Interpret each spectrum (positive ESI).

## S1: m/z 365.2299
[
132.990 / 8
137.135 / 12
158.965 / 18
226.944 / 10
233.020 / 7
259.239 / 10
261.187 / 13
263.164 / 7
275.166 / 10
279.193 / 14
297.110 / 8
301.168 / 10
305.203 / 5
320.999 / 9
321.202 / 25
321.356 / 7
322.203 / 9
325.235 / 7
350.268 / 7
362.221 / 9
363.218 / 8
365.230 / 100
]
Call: Tentative composition C19H34NaO5+. A better scan would help confirm this. Observed at 489 s.

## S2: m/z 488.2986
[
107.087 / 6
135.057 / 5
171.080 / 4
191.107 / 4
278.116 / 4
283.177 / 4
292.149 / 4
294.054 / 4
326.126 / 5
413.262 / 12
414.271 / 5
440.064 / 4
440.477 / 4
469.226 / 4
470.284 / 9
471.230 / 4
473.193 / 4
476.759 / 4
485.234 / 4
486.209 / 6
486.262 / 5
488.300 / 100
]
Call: Tentative composition C26H43NNaO6+. Observed at 196 s.

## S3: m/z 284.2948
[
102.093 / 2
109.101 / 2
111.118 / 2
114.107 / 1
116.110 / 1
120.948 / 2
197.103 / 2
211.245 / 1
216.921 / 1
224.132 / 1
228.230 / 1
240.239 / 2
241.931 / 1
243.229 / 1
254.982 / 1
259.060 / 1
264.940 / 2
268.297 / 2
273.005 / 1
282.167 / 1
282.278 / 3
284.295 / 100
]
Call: Composition C18H38NO+; not identified further. Observed at 554 s.

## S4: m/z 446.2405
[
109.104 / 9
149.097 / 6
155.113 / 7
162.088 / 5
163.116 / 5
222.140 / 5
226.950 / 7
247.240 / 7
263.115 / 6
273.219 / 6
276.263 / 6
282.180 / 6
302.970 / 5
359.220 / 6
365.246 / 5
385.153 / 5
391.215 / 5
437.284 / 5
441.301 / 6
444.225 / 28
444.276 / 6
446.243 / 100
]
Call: Tentative composition C24H38ClNNaO3+. This ion alone may not settle the call. Observed at 422 s.

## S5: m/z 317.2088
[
105.072 / 2
161.096 / 2 (C11H13O+)
170.114 / 2
171.117 / 3 (C13H15+)
187.149 / 2 (C14H19+)
213.153 / 2
219.016 / 1
225.111 / 1
245.107 / 2
247.115 / 1
273.058 / 1
279.179 / 1
296.963 / 1
299.198 / 16 (C20H27O2+)
300.200 / 3
301.206 / 1
301.293 / 1
314.098 / 2
315.139 / 2
315.193 / 5
317.209 / 100 (precursor)
]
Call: Tentative composition C20H29O3+. A better scan would help confirm this. Observed at 327 s.

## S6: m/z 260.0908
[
219.099 / 10
228.064 / 100 (C13H10NO3+)
229.066 / 11
260.090 / 63 (precursor)
]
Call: Tentative composition C14H14NO4+. Possibly formed in the source. Observed at 178 s.

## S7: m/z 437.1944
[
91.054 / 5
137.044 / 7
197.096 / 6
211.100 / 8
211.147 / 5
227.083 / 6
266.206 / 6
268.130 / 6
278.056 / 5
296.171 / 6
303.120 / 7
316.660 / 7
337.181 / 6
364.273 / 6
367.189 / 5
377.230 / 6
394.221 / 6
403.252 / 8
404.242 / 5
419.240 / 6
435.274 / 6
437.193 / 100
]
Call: Tentative composition C24H30NaO6+. This ion alone may not settle the call. Observed at 267 s.

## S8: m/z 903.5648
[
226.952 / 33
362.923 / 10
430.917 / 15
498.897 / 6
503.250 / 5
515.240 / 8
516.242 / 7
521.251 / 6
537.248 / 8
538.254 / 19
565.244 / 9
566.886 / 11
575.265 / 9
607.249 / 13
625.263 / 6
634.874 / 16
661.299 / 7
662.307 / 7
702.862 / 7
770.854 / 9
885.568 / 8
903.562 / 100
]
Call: C55H75N4O7+; most likely C55H74N4O7 as [M+H]+. No structure assigned. Observed at 657 s.

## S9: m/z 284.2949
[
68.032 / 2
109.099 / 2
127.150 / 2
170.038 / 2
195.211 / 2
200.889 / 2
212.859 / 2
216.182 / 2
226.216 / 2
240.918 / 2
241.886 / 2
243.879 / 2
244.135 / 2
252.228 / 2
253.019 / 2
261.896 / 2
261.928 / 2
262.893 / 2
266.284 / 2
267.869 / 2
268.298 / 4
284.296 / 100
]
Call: Composition C18H38NO+; not identified further. Observed at 627 s.

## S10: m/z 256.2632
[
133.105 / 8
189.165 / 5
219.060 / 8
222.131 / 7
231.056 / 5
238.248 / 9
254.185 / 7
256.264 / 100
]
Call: Tentative composition C16H34NO+. A better scan would help confirm this. Observed at 564 s.

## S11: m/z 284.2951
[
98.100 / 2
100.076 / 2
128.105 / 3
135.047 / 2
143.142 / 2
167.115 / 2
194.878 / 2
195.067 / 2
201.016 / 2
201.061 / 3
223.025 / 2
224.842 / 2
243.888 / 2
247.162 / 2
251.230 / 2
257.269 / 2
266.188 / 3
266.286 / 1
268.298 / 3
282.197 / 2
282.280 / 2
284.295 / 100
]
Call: Composition C18H38NO+; not identified further. Observed at 634 s.

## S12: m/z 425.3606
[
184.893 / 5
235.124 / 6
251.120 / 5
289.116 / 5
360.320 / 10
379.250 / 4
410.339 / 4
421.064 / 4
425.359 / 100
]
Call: Tentative composition C24H50NaO4+. This ion alone may not settle the call. Observed at 621 s.

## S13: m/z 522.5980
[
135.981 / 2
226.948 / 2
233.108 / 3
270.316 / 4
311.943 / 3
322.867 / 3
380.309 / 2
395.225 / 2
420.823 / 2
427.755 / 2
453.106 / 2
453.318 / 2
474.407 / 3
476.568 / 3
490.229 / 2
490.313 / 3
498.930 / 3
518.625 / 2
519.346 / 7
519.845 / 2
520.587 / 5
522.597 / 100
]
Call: Tentative composition C36H76N+. Observed at 541 s.

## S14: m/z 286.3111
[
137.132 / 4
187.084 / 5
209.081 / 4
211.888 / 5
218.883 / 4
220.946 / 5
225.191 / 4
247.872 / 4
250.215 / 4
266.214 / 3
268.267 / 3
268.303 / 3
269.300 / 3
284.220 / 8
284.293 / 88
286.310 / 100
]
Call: Tentative composition C18H40NO+. Observed at 640 s.

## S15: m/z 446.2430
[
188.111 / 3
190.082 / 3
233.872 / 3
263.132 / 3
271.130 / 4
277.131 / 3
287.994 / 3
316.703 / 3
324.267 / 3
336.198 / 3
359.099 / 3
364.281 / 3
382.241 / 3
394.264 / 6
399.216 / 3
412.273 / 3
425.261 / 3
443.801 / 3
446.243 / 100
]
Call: Tentative composition C24H38ClNNaO3+. This ion alone may not settle the call. Observed at 415 s.

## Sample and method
Species: Cyanobacteria
MS platform: maXis
Preparation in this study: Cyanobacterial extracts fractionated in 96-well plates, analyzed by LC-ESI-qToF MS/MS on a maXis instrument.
Method: LC-ESI-qToF MS/MS, maXis
Project: Cyanobacteria
